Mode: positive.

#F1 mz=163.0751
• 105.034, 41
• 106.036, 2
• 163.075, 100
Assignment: Likely formula C10H10O2 ([M+H]+, ion C10H11O2+). (p = 0.75). Elutes at 4.0 min.
Ranked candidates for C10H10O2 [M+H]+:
- 0.25 Allyl benzoate, C=CCOC(=O)c1ccccc1
- 0.11 Benzoylacetone, CC(=O)CC(=O)c1ccccc1
- 0.05 cyclopropyl benzoate, O=C(OC1CC1)c1ccccc1
- 0.59 something else

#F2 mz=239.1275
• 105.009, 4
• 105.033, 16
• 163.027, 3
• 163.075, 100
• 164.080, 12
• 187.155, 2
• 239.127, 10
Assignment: Likely formula C13H18O4 ([M+H]+, ion C13H19O4+). Class: Benzene and substituted derivatives. This scan alone may not settle the call. (p = 0.93). Elutes at 4.0 min.
Ranked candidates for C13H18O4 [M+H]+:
- 0.17 1-(2-hydroxypropoxy)propan-2-yl benzoate, CC(O)COCC(C)OC(=O)c1ccccc1
- 0.08 1-(1-hydroxypropan-2-yloxy)propan-2-yl benzoate, CC(CO)OCC(C)OC(=O)c1ccccc1
- 0.08 2-(2-hydroxypropoxy)propyl benzoate, CC(O)COC(C)COC(=O)c1ccccc1
- 0.05 3-(3-hydroxypropoxy)propyl benzoate, O=C(OCCCOCCCO)c1ccccc1
- 0.04 2-(1-hydroxypropan-2-yloxy)propyl benzoate, CC(CO)OC(C)COC(=O)c1ccccc1
- 0.58 something else

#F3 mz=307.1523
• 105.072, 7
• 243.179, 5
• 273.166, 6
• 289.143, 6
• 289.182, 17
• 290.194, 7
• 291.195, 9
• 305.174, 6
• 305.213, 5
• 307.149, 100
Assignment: Losses from the precursor: H2O to 289.143, H2S to 273.166. Elutes at 4.0 min.

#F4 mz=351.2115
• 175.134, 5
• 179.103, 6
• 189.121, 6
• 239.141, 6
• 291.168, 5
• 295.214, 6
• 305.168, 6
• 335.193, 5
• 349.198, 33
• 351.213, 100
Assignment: Best ion formula, uncertain: C20H31O5+. This scan alone may not settle the call. Elutes at 4.0 min.

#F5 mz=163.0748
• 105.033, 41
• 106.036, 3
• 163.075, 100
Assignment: The ion is C10H11O2+. (p = 1.00). Elutes at 4.0 min.
Ranked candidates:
- 0.38 Allyl benzoate, C=CCOC(=O)c1ccccc1 as [M+H]+
- 0.11 Benzoylacetone, CC(=O)CC(=O)c1ccccc1 as [M+H]+
- 0.06 3-hydroxypropyl benzoate, O=C(OCCCO)c1ccccc1 as [M+H-H2O]+
- 0.45 something else

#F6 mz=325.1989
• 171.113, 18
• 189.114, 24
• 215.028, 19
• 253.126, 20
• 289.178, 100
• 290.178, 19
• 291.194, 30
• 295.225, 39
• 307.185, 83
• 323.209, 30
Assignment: Best ion formula, uncertain: C18H29O5+. This scan alone may not settle the call. Elutes at 4.1 min.

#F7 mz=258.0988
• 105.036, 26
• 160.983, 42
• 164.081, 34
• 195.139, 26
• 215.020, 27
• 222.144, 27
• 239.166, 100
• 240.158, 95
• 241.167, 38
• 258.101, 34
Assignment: No confident match or formula. Elutes at 4.1 min.

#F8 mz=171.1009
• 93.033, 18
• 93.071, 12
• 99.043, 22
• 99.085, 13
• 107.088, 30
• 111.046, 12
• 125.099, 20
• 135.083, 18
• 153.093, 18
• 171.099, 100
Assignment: Fragments with one fitting formula: 93.071 C7H9+. Elutes at 4.1 min.

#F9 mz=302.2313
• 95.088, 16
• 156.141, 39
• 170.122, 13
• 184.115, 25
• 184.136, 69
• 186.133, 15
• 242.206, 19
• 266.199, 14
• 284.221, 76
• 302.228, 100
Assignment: Losses from the precursor: H2O to 284.221. Elutes at 4.1 min.

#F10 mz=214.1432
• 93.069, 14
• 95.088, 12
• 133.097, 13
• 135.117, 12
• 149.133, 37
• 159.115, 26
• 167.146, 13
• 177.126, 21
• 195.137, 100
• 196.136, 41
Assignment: Peaks explained: 135.117 C10H15+, 93.069 C7H9+. Best ion formula, uncertain: C11H20NO3+. Much of the strong signal is not assigned to this ion. Elutes at 4.1 min.

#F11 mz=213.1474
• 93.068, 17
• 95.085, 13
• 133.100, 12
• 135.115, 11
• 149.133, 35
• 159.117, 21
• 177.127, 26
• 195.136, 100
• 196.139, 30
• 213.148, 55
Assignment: Peaks explained: 177.127 C12H17O+, 149.133 C11H17+. Likely formula C12H20O3 ([M+H]+, ion C12H21O3+). Elutes at 4.2 min.

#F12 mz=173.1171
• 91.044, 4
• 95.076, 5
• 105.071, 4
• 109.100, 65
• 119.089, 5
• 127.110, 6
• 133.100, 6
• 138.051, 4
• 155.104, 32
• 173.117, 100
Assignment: Likely formula C9H16O3 ([M+H]+, ion C9H17O3+). This scan alone may not settle the call. (p = 0.88). Elutes at 4.2 min.

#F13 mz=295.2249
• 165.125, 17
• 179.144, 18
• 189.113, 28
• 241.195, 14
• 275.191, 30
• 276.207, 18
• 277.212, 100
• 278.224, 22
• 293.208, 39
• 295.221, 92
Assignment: Candidate ion formulas, none certain: C16H32NaO3+, score 0.10. Losses from the precursor: 3 H2O to 241.195. Elutes at 4.2 min.

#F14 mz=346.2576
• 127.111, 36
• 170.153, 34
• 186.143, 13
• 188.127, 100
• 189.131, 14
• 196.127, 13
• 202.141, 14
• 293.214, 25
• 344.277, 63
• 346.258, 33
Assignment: Best ion formula, uncertain: C18H36NO5+. This scan alone may not settle the call. (p = 0.77). Elutes at 4.2 min.

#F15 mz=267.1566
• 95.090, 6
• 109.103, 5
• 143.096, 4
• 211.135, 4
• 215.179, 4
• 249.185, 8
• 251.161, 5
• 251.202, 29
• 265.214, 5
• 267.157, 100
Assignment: Best ion formula, uncertain: C15H23O4+. This scan alone may not settle the call. Elutes at 4.3 min.

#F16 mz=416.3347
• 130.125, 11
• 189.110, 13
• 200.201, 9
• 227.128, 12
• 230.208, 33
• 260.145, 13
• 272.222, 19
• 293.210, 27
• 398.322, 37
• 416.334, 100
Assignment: Best ion formula, uncertain: C23H46NO5+. This scan alone may not settle the call. Elutes at 4.3 min.

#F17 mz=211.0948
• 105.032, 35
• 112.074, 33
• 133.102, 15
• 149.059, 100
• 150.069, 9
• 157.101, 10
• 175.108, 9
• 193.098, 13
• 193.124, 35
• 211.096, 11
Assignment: Likely formula C11H14O4 ([M+H]+, ion C11H15O4+). This scan alone may not settle the call. (p = 0.73). Elutes at 4.3 min.
Ranked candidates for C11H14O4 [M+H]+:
- 0.32 2-(2-Hydroxyethoxy)ethyl benzoate, O=C(OCCOCCO)c1ccccc1
- 0.05 2-(methoxymethoxy)ethyl benzoate, COCOCCOC(=O)c1ccccc1
- 0.63 something else

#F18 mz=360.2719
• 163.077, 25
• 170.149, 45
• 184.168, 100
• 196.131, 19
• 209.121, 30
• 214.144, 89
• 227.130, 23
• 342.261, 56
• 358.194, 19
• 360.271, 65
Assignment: Best ion formula, uncertain: C19H38NO5+. This scan alone may not settle the call. (p = 0.80). Elutes at 4.3 min.

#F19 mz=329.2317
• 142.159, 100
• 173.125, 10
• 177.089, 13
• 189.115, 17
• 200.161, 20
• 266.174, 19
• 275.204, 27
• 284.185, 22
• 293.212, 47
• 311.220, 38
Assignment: Fragments: 311.220 C18H31O4+, 293.212 C18H29O3+. Best ion formula, uncertain: C18H33O5+. Elutes at 4.3 min.

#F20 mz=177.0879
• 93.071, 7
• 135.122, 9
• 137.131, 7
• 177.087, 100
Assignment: Best ion formula, uncertain: C9H14NaO2+. This scan alone may not settle the call. Elutes at 4.3 min.

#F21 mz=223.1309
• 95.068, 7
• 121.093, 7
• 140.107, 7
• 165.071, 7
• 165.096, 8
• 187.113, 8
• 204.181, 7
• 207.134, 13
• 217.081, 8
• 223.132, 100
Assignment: Best ion formula, uncertain: C13H19O3+. This scan alone may not settle the call. Elutes at 4.3 min.

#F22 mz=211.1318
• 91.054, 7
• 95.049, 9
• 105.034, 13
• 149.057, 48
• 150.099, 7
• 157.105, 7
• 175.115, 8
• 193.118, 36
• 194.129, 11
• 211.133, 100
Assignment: The ion is C12H19O3+. This scan alone may not settle the call. Elutes at 4.4 min.

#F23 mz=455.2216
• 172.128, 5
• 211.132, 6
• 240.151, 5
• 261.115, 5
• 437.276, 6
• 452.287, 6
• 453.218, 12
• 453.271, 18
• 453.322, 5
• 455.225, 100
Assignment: Best ion formula, uncertain: C21H36NaO9+. This ion alone may not settle the call. Elutes at 4.4 min.

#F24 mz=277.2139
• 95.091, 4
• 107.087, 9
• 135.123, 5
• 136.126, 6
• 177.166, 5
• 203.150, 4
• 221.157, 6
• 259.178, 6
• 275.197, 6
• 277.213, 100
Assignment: Best ion formula, uncertain: C18H29O2+. This scan alone may not settle the call. Elutes at 4.4 min.

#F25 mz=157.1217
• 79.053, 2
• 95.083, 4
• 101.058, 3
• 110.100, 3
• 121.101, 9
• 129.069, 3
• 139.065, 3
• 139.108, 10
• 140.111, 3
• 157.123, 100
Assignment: Fragments: 121.101 C9H13+, 101.058 C5H9O2+, 79.053 C6H7+. Likely formula C9H16O2 ([M+H]+, ion C9H17O2+). Elutes at 4.4 min.

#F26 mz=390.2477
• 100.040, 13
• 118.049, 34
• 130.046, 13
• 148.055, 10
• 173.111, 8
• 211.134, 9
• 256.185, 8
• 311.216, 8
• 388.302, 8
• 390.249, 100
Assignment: Fragments with one fitting formula: 118.049 C4H8NO3+, 100.040 C4H6NO2+. Elutes at 4.4 min.

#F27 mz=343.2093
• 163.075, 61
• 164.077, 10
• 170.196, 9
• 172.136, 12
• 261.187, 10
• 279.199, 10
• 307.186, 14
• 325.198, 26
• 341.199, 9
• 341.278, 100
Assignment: Best ion formula, uncertain: C18H31O6+. This scan alone may not settle the call. Elutes at 4.5 min.

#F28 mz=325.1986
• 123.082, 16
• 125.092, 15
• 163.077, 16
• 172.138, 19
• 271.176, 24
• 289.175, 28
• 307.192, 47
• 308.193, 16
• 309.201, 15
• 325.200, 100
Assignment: The ion is C18H29O5+. This scan alone may not settle the call. Elutes at 4.5 min.

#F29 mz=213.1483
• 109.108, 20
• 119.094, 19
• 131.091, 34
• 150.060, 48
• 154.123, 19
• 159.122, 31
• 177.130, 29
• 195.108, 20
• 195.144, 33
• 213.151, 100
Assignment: Best ion formula, uncertain: C12H21O3+. This ion alone may not settle the call. Much of the strong signal is not assigned to this ion. Elutes at 4.6 min.

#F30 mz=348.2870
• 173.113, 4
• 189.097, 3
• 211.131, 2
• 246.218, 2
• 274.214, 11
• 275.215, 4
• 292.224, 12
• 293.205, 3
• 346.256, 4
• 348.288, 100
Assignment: Best ion formula, uncertain: C22H38NO2+. This scan alone may not settle the call. Elutes at 4.6 min.

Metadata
Source: Homo sapiens
Mass spectrometer: maXis
Extract: 80% methanol
Material: skin swab
Clinical group: deceased
Method: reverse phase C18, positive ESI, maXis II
Treatment: decomposition of donor body outdoors
Data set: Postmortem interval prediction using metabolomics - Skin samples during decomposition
